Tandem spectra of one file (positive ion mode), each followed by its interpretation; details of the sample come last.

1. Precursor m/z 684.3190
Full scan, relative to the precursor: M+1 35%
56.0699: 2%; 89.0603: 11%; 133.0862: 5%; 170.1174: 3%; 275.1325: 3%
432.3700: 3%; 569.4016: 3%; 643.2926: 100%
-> Low-mass fragments fit 89.0603 C4H9O2+. Ranked ion formulas (unconfirmed): C28H50N3O16+ (score 0.28, explains 79%). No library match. Retention 6.2 min.

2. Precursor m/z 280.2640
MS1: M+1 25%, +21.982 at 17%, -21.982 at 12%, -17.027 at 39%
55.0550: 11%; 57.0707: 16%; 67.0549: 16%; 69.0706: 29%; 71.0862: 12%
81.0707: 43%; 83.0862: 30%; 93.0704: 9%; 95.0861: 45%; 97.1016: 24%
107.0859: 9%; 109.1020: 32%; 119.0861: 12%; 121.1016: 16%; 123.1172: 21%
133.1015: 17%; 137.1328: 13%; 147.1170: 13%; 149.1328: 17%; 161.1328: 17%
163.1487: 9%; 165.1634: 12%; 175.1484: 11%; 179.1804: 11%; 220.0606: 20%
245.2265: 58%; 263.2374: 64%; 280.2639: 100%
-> The ion is C18H34NO+. Likely class: Fatty Acyls. Retention 6.4 min.
Peak formulas, by exact mass: 55.0550 C4H7+; 57.0707 C4H9+; 67.0549 C5H7+; 69.0706 C5H9+; 71.0862 C5H11+; 81.0707 C6H9+ (loss of C12H25NO); 83.0862 C6H11+ (loss of C12H23NO); 93.0704 C7H9+ (loss of C11H25NO); 95.0861 C7H11+ (loss of C11H23NO); 97.1016 C7H13+ (loss of C11H21NO); 107.0859 C8H11+ (loss of C10H23NO); 109.1020 C8H13+ (loss of C10H21NO); 119.0861 C9H11+ (loss of C9H23NO); 121.1016 C9H13+ (loss of C9H21NO); 123.1172 C9H15+ (loss of C9H19NO); 133.1015 C10H13+ (loss of C8H21NO); 137.1328 C10H17+ (loss of C8H17NO); 147.1170 C11H15+ (loss of C7H19NO); 149.1328 C11H17+ (loss of C7H17NO); 163.1487 C12H19+ (loss of C6H15NO); 165.1634 C12H21+ (loss of C6H13NO); 179.1804 C13H23+ (loss of C5H11NO); 245.2265 C18H29+ (loss of H2O + NH3); 263.2374 C18H31O+ (loss of NH3); 280.2639 C18H34NO+ (precursor)

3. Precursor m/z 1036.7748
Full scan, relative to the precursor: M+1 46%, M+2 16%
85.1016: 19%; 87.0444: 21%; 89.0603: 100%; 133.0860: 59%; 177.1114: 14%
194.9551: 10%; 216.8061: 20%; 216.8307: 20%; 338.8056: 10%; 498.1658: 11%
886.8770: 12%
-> Likely formula C52H106O18 ([M+NH4]+, ion C52H110NO18+). Retention 6.4 min.
Ranked candidates for C52H106O18 [M+NH4]+: 0.48 CCCCCCCCCCCCCCCCCCOCCOCCOCCOCCOCCOCCOCCOCCOCCOCCOCCOCCOCCOCCOCCOCCOCCO; 0.52 other
Peak formulas, by exact mass: 85.1016 C6H13+; 87.0444 C4H7O2+; 89.0603 C4H9O2+; 133.0860 C6H13O3+

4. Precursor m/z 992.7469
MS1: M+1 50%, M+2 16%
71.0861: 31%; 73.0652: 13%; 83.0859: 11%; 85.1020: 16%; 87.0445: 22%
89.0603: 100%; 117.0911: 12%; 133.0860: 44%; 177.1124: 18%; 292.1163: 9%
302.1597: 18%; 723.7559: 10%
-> [M+NH4]+ of C50H102O17; a weak lead is CCCCCCCCCCCCCCCCCCOCCOCCOCCOCCOCCOCCOCCOCCOCCOCCOCCOCCOCCOCCOCCOCCO or something close to it. Retention 6.5 min.
Ranked candidates for C50H102O17 [M+NH4]+: 0.40 CCCCCCCCCCCCCCCCCCOCCOCCOCCOCCOCCOCCOCCOCCOCCOCCOCCOCCOCCOCCOCCOCCO; 0.07 CC(C)CCCCCCCCCCCCCCCOCCOCCOCCOCCOCCOCCOCCOCCOCCOCCOCCOCCOCCOCCOCCOCCO; 0.53 other
Peak formulas, by exact mass: 71.0861 C5H11+; 73.0652 C4H9O+; 83.0859 C6H11+; 85.1020 C6H13+; 87.0445 C4H7O2+; 89.0603 C4H9O2+; 117.0911 C6H13O2+; 133.0860 C6H13O3+; 177.1124 C8H17O4+; 302.1597 C14H24NO6+

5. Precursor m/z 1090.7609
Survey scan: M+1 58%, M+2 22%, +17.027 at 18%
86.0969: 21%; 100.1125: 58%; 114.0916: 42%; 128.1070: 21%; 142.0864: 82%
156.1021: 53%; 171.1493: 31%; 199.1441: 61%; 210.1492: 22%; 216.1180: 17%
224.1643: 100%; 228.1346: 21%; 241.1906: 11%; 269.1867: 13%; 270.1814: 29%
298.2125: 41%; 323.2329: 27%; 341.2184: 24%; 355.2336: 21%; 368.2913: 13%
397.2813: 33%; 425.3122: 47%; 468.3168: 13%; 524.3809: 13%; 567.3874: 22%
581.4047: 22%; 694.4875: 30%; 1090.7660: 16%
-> Likely formula C55H99N11O11 ([M+H]+, ion C55H100N11O11+). Retention 6.5 min.
Ranked candidates for C55H99N11O11 [M+H]+: 0.17 CCC1NC(=O)CN(C)C(=O)C(C(C)C)N(C)C(=O)C(CC(C)C)N(C)C(=O)C(CC(C)C)N(C)C(=O)C(C)NC(=O)C(C)NC(=O)C(CC(C)C)N(C)C(=O)C(C(C)C)NC(=O)C(CC(C)C)N(C)C(=O)CN(C)C1=O; 0.83 other
Peak formulas, by exact mass: 86.0969 C5H12N+; 100.1125 C6H14N+; 114.0916 C6H12NO+; 128.1070 C7H14NO+; 142.0864 C7H12NO2+; 156.1021 C8H14NO2+; 171.1493 C9H19N2O+; 199.1441 C10H19N2O2+; 210.1492 C12H20NO2+; 228.1346 C10H18N3O3+; 269.1867 C14H25N2O3+; 270.1814 C13H24N3O3+; 368.2913 C20H38N3O3+; 1090.7660 C55H100N11O11+ (precursor)

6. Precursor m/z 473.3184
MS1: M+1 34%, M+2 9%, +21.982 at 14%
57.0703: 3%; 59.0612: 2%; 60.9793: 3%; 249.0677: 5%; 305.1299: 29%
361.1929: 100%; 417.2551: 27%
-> Ion formula probably C29H46O3P+. Retention 6.6 min.
Ranked candidates for C29H45O3P [M+H]+: 0.30 CC(C)(C)c1ccc(OP(C)(=O)Oc2ccc(C(C)(C)C)cc2C(C)(C)C)c(C(C)(C)C)c1; 0.11 bis(2,4-ditert-butylphenyl) methyl phosphite, COP(Oc1ccc(C(C)(C)C)cc1C(C)(C)C)Oc1ccc(C(C)(C)C)cc1C(C)(C)C; 0.04 Cc1cc(C(C)(C)C)c(OP(O)Oc2ccc(C(C)(C)C)cc2C(C)(C)C)c(C(C)(C)C)c1; 0.03 Cc1cc(C(C)(C)C)cc(C(C)(C)C)c1OP(O)Oc1ccc(C(C)(C)C)cc1C(C)(C)C; 0.52 other
Peak formulas, by exact mass: 249.0677 C13H14O3P+; 305.1299 C17H22O3P+ (loss of C12H24); 361.1929 C21H30O3P+ (loss of C8H16); 417.2551 C25H38O3P+ (loss of C4H8)

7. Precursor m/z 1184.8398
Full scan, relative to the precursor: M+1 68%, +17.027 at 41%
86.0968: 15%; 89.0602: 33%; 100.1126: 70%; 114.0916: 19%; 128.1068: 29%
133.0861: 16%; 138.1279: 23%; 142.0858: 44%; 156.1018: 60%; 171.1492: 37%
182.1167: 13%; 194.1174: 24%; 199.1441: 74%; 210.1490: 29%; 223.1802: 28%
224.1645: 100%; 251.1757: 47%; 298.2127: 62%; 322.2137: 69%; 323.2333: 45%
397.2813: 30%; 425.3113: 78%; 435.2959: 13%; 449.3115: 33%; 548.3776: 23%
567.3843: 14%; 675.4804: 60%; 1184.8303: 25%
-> [M+H]+ of C62H109N11O11; a weak lead is CC=CCC(C)C=C1C(=O)NC(CC)C(=O)N(C)CC(=O)N(C)C(CC(C)C)C(=O)NC(C(C)C)C(=O)N(C)C(CC(C)C)C(=O)NC(C)C(=O)NC(C)C(=O)N(C)C(CC(C)C)C(=O)N(C)C(CC(C)C)C(=O)N(C)C(C(C)C)C(=O)N1C or something close to it. Retention 6.7 min.
Ranked candidates: 0.21 CC=CCC(C)C=C1C(=O)NC(CC)C(=O)N(C)CC(=O)N(C)C(CC(C)C)C(=O)NC(C(C)C)C(=O)N(C)C(CC(C)C)C(=O)NC(C)C(=O)NC(C)C(=O)N(C)C(CC(C)C)C(=O)N(C)C(CC(C)C)C(=O)N(C)C(C(C)C)C(=O)N1C as [M+H]+; 0.05 CC=CCC(C)C1CC(C)C2C(=O)N(C)C1C(=O)NC(CC)C(=O)N(C)CC(=O)N(C)C(CC(C)C)C(=O)NC(C(C)C)C(=O)N(C)C(CC(C)C)C(=O)NC(C)C(=O)NC(C)C(=O)N(C)C(CC(C)C)C(=O)N(C)C(CC(C)C)C(=O)N2C as [M+H]+; 0.03 Isocyclosporin A, CC=CCC(C)C1OC(=O)C(C(C)C)N(C)C(=O)C(CC(C)C)N(C)C(=O)C(CC(C)C)N(C)C(=O)C(C)NC(=O)C(C)NC(=O)C(CC(C)C)N(C)C(=O)C(C(C)C)NC(=O)C(CC(C)C)N(C)C(=O)CN(C)C(=O)C(CC)NC(=O)C1NC as [M+H-H2O]+; 0.71 other
Peak formulas, by exact mass: 86.0968 C5H12N+; 100.1126 C6H14N+; 114.0916 C6H12NO+; 128.1068 C7H14NO+; 138.1279 C9H16N+; 156.1018 C8H14NO2+; 171.1492 C9H19N2O+; 182.1167 C8H14N4O+•; 194.1174 C11H16NO2+; 199.1441 C10H19N2O2+; 210.1490 C12H20NO2+; 223.1802 C11H21N5+•; 224.1645 C13H22NO2+; 251.1757 C14H23N2O2+; 298.2127 C15H28N3O3+; 322.2137 C17H28N3O3+; 323.2333 C18H31N2O3+; 1184.8303 C62H110N11O11+ (precursor)

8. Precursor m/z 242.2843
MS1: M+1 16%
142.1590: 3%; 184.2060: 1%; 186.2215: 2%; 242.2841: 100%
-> Likely Tetrabutylammonium, CCCC[N+](CCCC)(CCCC)CCCC or a close isomer (C16H36N, [M]+). Retention 6.7 min.
Ranked candidates for C16H36N [M]+: 0.48 Tetrabutylammonium, CCCC[N+](CCCC)(CCCC)CCCC; 0.52 other
Peak formulas, by exact mass: 142.1590 C9H20N+ (loss of C7H16); 184.2060 C12H26N+ (loss of C4H10); 186.2215 C12H28N+ (loss of C4H8); 242.2841 C16H36N+ (precursor)

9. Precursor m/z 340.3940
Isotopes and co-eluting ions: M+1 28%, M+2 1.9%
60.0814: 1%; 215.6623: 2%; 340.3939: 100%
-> The ion is C23H50N+. A better scan would help confirm this. Retention 6.7 min.

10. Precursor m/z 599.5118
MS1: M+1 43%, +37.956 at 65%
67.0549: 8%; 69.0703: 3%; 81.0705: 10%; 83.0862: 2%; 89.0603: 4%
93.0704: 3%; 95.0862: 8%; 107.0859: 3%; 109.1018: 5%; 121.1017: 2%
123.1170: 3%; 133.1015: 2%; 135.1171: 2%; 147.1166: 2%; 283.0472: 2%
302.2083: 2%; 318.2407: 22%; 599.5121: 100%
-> Low-mass fragments fit 135.1171 C10H15+, 133.1015 C10H13+, 123.1170 C9H15+, 121.1017 C9H13+, 109.1018 C8H13+, 107.0859 C8H11+, 95.0862 C7H11+, 93.0704 C7H9+, 89.0603 C4H9O2+, 83.0862 C6H11+, 81.0705 C6H9+, 69.0703 C5H9+, 67.0549 C5H7+. Ranked ion formulas (unconfirmed): C33H67N4O5+ (score 0.11, explains 96%). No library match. Retention 6.8 min.

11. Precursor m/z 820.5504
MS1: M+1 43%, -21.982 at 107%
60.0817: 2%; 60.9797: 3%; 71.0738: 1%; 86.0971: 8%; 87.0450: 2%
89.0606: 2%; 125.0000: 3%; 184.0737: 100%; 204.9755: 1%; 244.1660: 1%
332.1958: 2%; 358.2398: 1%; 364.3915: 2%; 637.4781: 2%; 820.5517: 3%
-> Probably PC 38:7;O, C46H78NO9P, as [M+H]+. Retention 6.9 min.
Peak formulas, by exact mass: 86.0971 C5H12N+; 184.0737 C5H15NO4P+; 820.5517 C46H79NO9P+ (precursor)

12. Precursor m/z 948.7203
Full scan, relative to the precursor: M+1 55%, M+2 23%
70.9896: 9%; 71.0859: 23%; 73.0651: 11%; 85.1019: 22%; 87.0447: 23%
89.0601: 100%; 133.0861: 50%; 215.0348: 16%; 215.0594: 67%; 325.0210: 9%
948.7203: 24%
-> Ion formula probably C48H102NO16+. Retention 7.0 min.
Peak formulas, by exact mass: 71.0859 C5H11+; 73.0651 C4H9O+; 85.1019 C6H13+; 87.0447 C4H7O2+; 89.0601 C4H9O2+; 133.0861 C6H13O3+; 215.0348 C12H7O4+; 215.0594 C12H9NO3+•; 948.7203 C48H102NO16+ (precursor)

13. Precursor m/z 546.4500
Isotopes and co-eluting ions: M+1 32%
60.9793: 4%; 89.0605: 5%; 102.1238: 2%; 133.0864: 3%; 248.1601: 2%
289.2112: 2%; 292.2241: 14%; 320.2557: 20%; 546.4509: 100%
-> Low-mass fragments fit 133.0864 C6H13O3+, 89.0605 C4H9O2+. No formula scored well. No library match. Retention 7.0 min.

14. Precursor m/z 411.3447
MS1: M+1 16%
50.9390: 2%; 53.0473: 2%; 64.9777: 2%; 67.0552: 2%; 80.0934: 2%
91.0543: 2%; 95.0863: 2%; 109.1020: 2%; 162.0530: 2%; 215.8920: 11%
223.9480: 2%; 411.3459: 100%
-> Low-mass fragments fit 109.1020 C8H13+, 95.0863 C7H11+, 91.0543 C7H7+, 67.0552 C5H7+. No formula scored well. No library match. Retention 7.0 min.

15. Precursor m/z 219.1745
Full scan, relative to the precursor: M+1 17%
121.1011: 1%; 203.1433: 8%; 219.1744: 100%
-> The ion is C15H23O+. A better scan would help confirm this. Retention 7.1 min.
Ranked candidates for C15H22O [M+H]+: 0.05 2-[1-methyl-2,4-bis(prop-1-en-2-yl)cyclohexyl]ethenone, C=C(C)C1CCC(C)(C=C=O)C(C(=C)C)C1; 0.04 CC=CC1CC=C2C(CCC(C)C2C=O)C1; 0.04 1-(3-methylbuta-1,3-dien-2-yloxy)adamantane, C=C(C)C(=C)OC12CC3CC(CC(C3)C1)C2; 0.87 other
Peak formulas, by exact mass: 121.1011 C9H13+ (loss of C6H10O); 203.1433 C14H19O+ (loss of CH4); 219.1744 C15H23O+ (precursor)

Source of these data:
Source: Mus musculus
Mass spectrometer: Thermo Q Exactive HF-X Orbitrap
Study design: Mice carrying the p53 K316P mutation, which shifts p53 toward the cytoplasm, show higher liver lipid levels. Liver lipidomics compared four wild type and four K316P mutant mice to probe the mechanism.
Strain: C57BL/6J
Material: liver
Method: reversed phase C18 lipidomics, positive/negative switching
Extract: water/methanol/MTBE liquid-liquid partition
Genotype: p53 K316P mutant
Data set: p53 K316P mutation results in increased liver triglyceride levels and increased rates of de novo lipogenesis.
